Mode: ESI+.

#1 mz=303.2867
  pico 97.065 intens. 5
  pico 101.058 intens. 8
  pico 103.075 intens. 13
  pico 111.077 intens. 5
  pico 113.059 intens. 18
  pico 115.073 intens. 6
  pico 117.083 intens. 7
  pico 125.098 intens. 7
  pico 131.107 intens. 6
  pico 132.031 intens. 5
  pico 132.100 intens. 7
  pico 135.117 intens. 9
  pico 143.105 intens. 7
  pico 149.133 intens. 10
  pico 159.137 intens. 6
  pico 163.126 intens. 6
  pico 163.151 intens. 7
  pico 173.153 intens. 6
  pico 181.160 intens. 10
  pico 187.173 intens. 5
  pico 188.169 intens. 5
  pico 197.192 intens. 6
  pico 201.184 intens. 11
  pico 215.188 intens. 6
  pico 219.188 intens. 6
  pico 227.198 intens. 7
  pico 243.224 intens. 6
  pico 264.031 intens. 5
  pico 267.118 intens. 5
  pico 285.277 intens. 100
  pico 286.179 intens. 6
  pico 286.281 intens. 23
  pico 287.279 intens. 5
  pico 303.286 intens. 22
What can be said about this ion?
Tentative composition C18H39O3+. This ion alone may not settle the call. (p = 0.58). It comes off at 59 s.
Peaks:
- m/z 303.286 C18H39O3+ precursor
- m/z 285.277 C18H37O2+ (loss of H2O)
- m/z 201.184 C12H25O2+
- m/z 173.153 C10H21O2+
- m/z 159.137 C9H19O2+
- m/z 149.133 C11H17+
- m/z 143.105 C8H15O2+
- m/z 135.117 C10H15+
- m/z 131.107 C7H15O2+
- m/z 115.073 C6H11O2+
- m/z 103.075 C5H11O2+
- m/z 101.058 C5H9O2+
- m/z 97.065 C6H9O+

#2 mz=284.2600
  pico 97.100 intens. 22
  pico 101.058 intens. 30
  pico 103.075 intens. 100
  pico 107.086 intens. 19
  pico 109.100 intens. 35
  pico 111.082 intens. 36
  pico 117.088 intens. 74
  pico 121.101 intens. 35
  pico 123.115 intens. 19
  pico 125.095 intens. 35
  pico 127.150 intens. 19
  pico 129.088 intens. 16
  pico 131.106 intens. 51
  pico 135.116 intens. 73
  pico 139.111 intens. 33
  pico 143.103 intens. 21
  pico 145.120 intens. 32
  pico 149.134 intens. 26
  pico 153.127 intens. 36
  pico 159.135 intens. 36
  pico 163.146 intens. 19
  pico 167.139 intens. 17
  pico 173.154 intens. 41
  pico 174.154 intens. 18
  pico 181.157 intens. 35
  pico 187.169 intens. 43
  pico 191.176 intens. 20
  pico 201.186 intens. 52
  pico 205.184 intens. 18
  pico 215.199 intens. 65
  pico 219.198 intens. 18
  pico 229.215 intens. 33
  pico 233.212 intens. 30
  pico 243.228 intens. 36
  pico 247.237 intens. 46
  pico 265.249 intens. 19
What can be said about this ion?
Tentative composition C17H34NO2+. (p = 0.57). It comes off at 76 s.
Peaks:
- m/z 243.228 C15H31O2+ (loss of C2H3N)
- m/z 229.215 C14H29O2+ (loss of C3H5N)
- m/z 215.199 C13H27O2+ (loss of C4H7N)
- m/z 201.186 C12H25O2+ (loss of C5H9N)
- m/z 191.176 C14H23+ (loss of C3H11NO2)
- m/z 187.169 C11H23O2+ (loss of C6H11N)
- m/z 181.157 C12H21O+
- m/z 173.154 C10H21O2+
- m/z 159.135 C9H19O2+
- m/z 153.127 C10H17O+
- m/z 145.120 C8H17O2+
- m/z 139.111 C9H15O+
- m/z 135.116 C10H15+
- m/z 131.106 C7H15O2+
- m/z 125.095 C8H13O+
- m/z 123.115 C9H15+
- m/z 121.101 C9H13+
- m/z 117.088 C6H13O2+
- m/z 109.100 C8H13+
- m/z 107.086 C8H11+
- m/z 103.075 C5H11O2+
- m/z 101.058 C5H9O2+
- m/z 97.100 C7H13+

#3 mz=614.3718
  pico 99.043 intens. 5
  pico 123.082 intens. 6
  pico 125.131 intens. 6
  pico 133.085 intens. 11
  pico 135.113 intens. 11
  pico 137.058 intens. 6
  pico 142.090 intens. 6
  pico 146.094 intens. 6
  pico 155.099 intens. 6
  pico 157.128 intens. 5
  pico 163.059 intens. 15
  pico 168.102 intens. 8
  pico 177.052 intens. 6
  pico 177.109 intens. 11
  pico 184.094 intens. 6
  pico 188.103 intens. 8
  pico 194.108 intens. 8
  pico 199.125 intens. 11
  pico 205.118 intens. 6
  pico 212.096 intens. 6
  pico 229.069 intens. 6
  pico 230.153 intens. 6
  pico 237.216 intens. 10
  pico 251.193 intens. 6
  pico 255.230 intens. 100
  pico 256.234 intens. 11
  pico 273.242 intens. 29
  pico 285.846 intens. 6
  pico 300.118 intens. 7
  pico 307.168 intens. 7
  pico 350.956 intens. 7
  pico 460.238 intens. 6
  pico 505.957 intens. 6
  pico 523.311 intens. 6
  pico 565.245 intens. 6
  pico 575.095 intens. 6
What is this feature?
Tentative composition C28H56NO13+. This ion alone may not settle the call. (p = 0.68). It comes off at 266 s.
Peaks:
- m/z 523.311 C25H47O11+ (loss of C3H9NO2)
- m/z 460.238 C18H38NO12+
- m/z 307.168 C21H23O2+
- m/z 273.242 C16H33O3+
- m/z 255.230 C16H31O2+
- m/z 230.153 C15H20NO+
- m/z 229.069 C10H13O6+
- m/z 184.094 C9H14NO3+
- m/z 177.109 C8H17O4+
- m/z 177.052 C10H9O3+
- m/z 168.102 C9H14NO2+
- m/z 163.059 C6H11O5+
- m/z 137.058 C8H9O2+
- m/z 133.085 C6H13O3+
- m/z 125.131 C9H17+
- m/z 99.043 C5H7O2+

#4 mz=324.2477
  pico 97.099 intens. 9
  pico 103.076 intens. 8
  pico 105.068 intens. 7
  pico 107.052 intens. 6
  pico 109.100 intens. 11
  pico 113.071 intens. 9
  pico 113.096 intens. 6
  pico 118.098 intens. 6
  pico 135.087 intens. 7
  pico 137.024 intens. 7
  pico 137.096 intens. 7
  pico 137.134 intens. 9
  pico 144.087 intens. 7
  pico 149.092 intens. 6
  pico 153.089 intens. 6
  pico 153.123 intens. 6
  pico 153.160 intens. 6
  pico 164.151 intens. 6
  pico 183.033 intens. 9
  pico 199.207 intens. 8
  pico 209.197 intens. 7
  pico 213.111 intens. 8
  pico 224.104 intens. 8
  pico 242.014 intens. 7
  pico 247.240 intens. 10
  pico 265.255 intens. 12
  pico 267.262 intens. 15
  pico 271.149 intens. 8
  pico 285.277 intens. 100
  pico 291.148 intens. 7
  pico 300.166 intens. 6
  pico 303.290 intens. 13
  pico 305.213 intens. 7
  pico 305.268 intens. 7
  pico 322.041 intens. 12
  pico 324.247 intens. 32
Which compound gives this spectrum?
Tentative composition C17H35NNaO3+. This ion alone may not settle the call. Some main peaks are unassigned, so the spectrum may be mixed. It comes off at 268 s.

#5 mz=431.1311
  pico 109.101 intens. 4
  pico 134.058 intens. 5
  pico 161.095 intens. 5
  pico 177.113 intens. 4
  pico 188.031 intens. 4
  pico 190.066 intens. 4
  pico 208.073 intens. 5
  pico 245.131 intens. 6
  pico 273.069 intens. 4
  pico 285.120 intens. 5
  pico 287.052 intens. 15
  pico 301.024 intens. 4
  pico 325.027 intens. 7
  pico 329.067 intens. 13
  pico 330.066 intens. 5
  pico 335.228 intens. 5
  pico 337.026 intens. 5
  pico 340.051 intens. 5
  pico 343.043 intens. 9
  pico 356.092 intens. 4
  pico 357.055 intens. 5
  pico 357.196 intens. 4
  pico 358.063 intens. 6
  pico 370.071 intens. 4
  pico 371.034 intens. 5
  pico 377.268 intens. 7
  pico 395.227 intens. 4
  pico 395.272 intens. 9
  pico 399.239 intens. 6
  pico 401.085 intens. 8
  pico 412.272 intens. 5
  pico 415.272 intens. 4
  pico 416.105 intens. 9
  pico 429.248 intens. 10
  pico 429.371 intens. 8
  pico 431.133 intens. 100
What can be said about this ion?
Tentative composition C20H24NaO9+. (p = 0.57). It comes off at 269 s.
Peaks:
- m/z 431.133 C20H24NaO9+ precursor
- m/z 401.085 C18H18NaO9+ (loss of C2H6)
- m/z 357.055 C16H14NaO8+ (loss of C4H10O)
- m/z 343.043 C15H12NaO8+ (loss of C5H12O)
- m/z 329.067 C17H13O7+
- m/z 273.069 C13H14NaO5+
- m/z 177.113 C8H17O4+
- m/z 161.095 C11H13O+
- m/z 109.101 C8H13+

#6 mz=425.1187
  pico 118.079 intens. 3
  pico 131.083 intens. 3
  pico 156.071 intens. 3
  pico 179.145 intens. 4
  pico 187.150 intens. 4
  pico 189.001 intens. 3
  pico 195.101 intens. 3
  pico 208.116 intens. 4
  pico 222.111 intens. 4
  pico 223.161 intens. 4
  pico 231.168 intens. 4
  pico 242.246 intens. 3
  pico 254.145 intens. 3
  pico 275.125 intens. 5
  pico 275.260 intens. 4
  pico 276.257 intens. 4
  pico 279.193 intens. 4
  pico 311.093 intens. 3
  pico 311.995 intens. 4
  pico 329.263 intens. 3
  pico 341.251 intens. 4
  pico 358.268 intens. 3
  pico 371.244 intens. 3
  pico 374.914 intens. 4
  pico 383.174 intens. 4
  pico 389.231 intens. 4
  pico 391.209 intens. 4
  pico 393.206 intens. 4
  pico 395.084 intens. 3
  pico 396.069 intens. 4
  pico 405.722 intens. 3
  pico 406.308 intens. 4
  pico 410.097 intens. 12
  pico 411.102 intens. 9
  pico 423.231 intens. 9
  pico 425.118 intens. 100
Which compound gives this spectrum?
Tentative composition C21H22NaO8+. It comes off at 273 s.

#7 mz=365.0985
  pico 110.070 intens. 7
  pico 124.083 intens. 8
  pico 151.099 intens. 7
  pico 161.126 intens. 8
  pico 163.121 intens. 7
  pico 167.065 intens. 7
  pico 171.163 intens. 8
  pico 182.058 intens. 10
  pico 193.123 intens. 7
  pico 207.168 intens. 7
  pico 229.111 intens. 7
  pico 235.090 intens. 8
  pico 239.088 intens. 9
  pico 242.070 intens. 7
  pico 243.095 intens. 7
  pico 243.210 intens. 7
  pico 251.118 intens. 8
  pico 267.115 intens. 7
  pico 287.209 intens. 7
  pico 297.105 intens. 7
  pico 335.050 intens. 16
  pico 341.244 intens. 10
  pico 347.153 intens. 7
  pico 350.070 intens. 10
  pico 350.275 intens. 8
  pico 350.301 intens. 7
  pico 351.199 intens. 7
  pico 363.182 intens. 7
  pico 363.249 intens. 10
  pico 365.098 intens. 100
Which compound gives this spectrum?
Tentative composition C19H18NaO6+. A better scan would help confirm this. It comes off at 280 s.

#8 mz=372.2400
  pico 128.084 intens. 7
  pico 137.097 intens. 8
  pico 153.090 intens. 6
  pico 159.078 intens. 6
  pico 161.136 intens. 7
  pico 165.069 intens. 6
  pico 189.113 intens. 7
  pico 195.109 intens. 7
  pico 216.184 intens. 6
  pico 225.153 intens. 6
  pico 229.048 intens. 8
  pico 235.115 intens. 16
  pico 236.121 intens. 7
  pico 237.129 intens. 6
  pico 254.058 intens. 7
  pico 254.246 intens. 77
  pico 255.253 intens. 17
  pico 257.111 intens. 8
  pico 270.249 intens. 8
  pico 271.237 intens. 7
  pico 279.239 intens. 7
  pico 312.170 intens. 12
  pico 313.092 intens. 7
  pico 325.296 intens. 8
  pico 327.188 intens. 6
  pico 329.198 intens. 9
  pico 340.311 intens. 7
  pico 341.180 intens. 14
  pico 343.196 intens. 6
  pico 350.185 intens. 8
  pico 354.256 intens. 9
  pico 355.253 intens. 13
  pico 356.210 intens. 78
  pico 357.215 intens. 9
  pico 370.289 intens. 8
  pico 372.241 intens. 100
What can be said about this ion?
Tentative composition C25H30N3+. A better scan would help confirm this. It comes off at 307 s.

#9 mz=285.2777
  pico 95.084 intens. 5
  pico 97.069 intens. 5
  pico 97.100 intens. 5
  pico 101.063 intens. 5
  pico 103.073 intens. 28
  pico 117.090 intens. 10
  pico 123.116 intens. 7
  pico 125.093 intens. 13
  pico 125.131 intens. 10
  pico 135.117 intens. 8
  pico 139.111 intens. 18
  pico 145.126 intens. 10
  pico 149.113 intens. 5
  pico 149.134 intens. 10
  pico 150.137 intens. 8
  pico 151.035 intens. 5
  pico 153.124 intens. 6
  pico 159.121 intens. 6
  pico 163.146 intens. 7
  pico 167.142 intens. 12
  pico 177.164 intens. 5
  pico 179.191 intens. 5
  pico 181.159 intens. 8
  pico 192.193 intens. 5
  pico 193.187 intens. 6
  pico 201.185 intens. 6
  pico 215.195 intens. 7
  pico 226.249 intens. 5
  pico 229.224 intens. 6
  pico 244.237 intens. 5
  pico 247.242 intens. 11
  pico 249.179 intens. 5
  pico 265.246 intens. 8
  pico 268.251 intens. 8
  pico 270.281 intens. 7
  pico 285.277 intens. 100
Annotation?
Tentative composition C18H37O2+. It comes off at 315 s.

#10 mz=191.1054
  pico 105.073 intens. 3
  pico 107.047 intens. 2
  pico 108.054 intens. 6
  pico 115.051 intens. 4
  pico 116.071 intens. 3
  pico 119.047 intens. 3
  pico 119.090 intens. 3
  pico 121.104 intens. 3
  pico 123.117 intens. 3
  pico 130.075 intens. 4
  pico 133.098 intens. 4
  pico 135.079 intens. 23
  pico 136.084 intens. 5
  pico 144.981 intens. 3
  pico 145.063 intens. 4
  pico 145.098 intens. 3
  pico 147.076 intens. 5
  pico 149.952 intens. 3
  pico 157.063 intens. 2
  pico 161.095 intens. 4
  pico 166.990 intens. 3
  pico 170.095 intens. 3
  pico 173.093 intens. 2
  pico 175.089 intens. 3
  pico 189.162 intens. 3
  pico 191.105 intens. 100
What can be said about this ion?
Tentative composition C12H15O2+. May be an in-source fragment. It comes off at 336 s.

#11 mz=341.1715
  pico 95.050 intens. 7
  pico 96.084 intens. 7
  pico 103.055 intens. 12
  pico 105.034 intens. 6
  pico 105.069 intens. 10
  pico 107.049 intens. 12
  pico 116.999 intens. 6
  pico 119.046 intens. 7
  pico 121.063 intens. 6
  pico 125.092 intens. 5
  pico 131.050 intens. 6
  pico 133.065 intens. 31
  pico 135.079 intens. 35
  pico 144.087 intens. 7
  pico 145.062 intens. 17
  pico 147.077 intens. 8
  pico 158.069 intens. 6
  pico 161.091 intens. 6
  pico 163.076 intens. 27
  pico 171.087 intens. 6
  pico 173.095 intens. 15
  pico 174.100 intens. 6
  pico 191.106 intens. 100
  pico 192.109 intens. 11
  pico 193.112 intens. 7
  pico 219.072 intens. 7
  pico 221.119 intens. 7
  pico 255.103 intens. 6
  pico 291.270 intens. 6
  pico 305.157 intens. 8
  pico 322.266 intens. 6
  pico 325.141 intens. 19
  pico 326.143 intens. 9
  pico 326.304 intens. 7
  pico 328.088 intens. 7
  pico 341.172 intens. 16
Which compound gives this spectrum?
[M+H]+ of C21H24O4; best candidate, uncertain: Bisphenol A diglycidyl ether, CC(C)(c1ccc(OCC2CO2)cc1)c1ccc(OCC2CO2)cc1. Likely class: Benzene and substituted derivatives. (p = 0.56). It comes off at 337 s.
Ranked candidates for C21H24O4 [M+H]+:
- Bisphenol A diglycidyl ether, CC(C)(c1ccc(OCC2CO2)cc1)c1ccc(OCC2CO2)cc1 0.56
- other 0.44
Peaks:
- m/z 341.172 C21H25O4+ precursor
- m/z 325.141 C20H21O4+ (loss of CH4)
- m/z 255.103 C16H15O3+ (loss of C5H10O)
- m/z 191.106 C12H15O2+
- m/z 173.095 C12H13O+
- m/z 163.076 C10H11O2+
- m/z 135.079 C9H11O+
- m/z 133.065 C9H9O+
- m/z 121.063 C8H9O+
- m/z 107.049 C7H7O+
- m/z 105.069 C8H9+
- m/z 105.034 C7H5O+
- m/z 103.055 C8H7+
- m/z 95.050 C6H7O+

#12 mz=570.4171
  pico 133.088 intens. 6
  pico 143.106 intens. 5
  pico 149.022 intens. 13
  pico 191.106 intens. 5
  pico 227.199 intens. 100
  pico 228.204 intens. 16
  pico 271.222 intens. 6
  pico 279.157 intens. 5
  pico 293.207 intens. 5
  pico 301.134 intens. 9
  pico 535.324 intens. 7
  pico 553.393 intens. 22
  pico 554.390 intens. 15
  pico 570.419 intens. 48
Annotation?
Tentative composition C28H60NO10+. (p = 0.57). It comes off at 377 s.
Ranked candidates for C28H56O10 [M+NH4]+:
- CCCCCCCCCCCC(=O)OCCOCCOCCOCCOCCOCCOCCOCCO 0.45
- other 0.55
Peaks:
- m/z 570.419 C28H60NO10+ precursor
- m/z 554.390 C27H56NO10+ (loss of CH4)
- m/z 553.393 C28H57O10+ (loss of NH3)
- m/z 293.207 C18H29O3+
- m/z 279.157 C16H23O4+
- m/z 227.199 C14H27O2+
- m/z 191.106 C12H15O2+
- m/z 149.022 C8H5O3+
- m/z 143.106 C8H15O2+

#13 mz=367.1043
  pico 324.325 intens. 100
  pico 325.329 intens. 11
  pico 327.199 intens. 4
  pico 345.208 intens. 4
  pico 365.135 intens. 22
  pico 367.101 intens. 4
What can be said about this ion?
Tentative composition C20H21ClNaO3+. This ion alone may not settle the call. Some main peaks are unassigned, so the spectrum may be mixed. It comes off at 379 s.

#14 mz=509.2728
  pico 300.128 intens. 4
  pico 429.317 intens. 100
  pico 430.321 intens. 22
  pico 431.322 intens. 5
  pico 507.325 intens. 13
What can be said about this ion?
Tentatively C12-alkyl-5-ethoxy-sulfate, CCCCCCCCCCCCOCCOCCOCCOCCOCCOS(=O)(=O)O or a related isomer (C22H46O9S, [M+Na]+). A better scan would help confirm this. (p = 0.55). It comes off at 388 s.
Ranked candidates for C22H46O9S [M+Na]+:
- C12-alkyl-5-ethoxy-sulfate, CCCCCCCCCCCCOCCOCCOCCOCCOCCOS(=O)(=O)O 0.55
- other 0.45
Peaks:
- m/z 429.317 C22H46NaO6+ (loss of SO3)

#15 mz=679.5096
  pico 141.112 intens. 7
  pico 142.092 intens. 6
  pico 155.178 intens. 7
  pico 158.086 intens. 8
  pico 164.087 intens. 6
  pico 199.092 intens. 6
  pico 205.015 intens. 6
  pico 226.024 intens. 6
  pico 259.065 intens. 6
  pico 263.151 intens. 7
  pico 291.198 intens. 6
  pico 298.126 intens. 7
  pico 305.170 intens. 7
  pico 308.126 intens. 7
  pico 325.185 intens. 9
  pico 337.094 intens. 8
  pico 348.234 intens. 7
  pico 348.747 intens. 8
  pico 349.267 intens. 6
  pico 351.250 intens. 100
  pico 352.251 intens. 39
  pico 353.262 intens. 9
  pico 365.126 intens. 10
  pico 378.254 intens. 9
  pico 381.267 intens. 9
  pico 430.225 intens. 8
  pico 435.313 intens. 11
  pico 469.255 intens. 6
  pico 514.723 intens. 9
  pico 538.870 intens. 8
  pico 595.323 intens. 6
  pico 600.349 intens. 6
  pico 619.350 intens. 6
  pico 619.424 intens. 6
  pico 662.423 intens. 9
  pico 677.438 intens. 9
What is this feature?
Tentative composition C38H72NaO8+. A better scan would help confirm this. (p = 0.75). It comes off at 402 s.
Peaks:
- m/z 353.262 C19H38NaO4+
- m/z 349.267 C20H38NaO3+
- m/z 325.185 C14H29O8+
- m/z 199.092 C8H16NaO4+
- m/z 155.178 C11H23+

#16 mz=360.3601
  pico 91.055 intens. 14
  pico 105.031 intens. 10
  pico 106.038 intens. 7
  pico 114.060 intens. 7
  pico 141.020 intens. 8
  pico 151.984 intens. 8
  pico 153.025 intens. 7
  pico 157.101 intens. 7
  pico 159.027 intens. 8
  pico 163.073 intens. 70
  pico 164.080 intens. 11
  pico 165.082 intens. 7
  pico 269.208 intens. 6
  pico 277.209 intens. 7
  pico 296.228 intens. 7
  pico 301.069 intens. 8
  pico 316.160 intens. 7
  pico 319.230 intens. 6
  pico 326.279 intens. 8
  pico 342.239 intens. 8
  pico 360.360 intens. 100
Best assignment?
Tentative composition C25H46N+. A better scan would help confirm this. It comes off at 403 s.

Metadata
Organism or sample type: Homo sapiens
MS platform: maXis
Preparation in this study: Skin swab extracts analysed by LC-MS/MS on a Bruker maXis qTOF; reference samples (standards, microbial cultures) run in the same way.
Material: skin swab
Study: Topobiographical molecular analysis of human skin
